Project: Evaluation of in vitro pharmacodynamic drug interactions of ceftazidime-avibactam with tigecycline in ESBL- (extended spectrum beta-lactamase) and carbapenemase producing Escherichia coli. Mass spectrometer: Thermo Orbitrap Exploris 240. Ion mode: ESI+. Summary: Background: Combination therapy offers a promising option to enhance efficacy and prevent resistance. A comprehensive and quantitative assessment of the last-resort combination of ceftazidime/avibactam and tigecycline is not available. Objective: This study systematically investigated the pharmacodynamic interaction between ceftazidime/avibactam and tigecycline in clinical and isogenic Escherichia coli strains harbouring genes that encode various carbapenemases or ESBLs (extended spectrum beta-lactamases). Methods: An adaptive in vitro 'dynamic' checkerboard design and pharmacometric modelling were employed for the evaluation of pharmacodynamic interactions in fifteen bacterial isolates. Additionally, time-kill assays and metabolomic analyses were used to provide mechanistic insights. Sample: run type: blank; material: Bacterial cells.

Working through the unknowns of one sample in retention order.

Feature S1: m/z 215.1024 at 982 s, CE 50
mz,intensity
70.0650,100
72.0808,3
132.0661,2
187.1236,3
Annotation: Likely formula C9H14N2O4 ([M+H]+, ion C9H15N2O4+). Likely class: Carboxylic acids and derivatives. Confidence 0.88. The spectrum may be mixed.
Annotated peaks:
m/z 70.0650 C4H8N+

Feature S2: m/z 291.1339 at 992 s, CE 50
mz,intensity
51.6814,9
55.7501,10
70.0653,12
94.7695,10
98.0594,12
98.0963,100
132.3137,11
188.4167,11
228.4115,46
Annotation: Likely formula C15H18N2O4 ([M+H]+, ion C15H19N2O4+). Confidence 0.88. The spectrum may be mixed.
Annotated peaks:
m/z 98.0963 C6H12N+
m/z 98.0594 C5H8NO+
m/z 70.0653 C4H8N+

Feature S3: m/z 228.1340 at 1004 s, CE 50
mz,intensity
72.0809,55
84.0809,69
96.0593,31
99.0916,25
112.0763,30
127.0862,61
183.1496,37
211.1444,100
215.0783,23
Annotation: The ion is C10H18N3O3+. This ion alone may not settle the call. Confidence 0.97. The spectrum may be mixed.
Annotated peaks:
m/z 127.0862 C6H11N2O+
m/z 112.0763 C6H10NO+
m/z 99.0916 C5H11N2+
m/z 84.0809 C5H10N+
m/z 72.0809 C4H10N+

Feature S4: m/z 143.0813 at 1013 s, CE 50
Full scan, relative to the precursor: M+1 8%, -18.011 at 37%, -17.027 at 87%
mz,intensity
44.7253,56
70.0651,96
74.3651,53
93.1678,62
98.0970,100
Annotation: The ion is C6H11N2O2+. Much of the strong signal is not assigned to this ion.

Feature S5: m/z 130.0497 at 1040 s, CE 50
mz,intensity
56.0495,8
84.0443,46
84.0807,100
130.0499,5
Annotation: The ion is C5H8NO3+. Much of the strong signal is not assigned to this ion. The spectrum may be mixed.

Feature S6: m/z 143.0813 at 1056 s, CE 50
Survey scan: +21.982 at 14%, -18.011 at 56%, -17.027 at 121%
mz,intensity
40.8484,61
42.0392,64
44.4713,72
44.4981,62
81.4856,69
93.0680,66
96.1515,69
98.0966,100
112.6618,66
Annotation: Ion formula probably C6H11N2O2+. Much of the strong signal is not assigned to this ion.

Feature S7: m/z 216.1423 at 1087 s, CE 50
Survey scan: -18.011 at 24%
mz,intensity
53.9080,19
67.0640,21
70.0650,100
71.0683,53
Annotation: Tentatively H-Pro-Val-OH, CC(C)C(NC(=O)C1CCCN1)C(=O)O or a related isomer (C10H18N2O3, [M+H]+). Likely class: Carboxylic acids and derivatives. What was isolated is the M+1 isotope of that ion. Confidence 0.51.

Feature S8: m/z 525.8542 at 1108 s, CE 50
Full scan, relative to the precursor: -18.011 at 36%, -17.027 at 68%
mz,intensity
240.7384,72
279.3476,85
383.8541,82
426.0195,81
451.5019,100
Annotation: Reads as inorganic or metal-containing ion. Confidence 0.65.

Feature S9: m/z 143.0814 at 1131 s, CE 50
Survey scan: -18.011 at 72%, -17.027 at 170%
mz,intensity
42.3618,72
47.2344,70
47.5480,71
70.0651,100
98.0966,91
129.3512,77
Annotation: The ion is C6H11N2O2+. Much of the strong signal is not assigned to this ion.

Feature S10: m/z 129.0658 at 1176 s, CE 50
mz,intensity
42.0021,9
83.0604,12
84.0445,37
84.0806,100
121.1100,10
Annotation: The ion is C5H9N2O2+. Much of the strong signal is not assigned to this ion. The spectrum may be mixed.

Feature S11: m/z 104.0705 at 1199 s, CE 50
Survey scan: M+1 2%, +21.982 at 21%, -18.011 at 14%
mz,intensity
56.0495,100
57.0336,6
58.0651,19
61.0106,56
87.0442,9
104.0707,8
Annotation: Likely formula C4H9NO2 ([M+H]+, ion C4H10NO2+). Confidence 0.86.
Annotated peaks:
m/z 104.0707 C4H10NO2+ (precursor)
m/z 87.0442 C4H7O2+ (NH3 lost)
m/z 58.0651 C3H8N+ (CH2O2 lost)
m/z 57.0336 C3H5O+ (CH5NO lost)
m/z 56.0495 C3H6N+ (CH4O2 lost)
Structure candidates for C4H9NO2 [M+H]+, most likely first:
(3-aminooxetan-3-yl)methanol, NC1(CO)COC1 0.11
something else 0.89
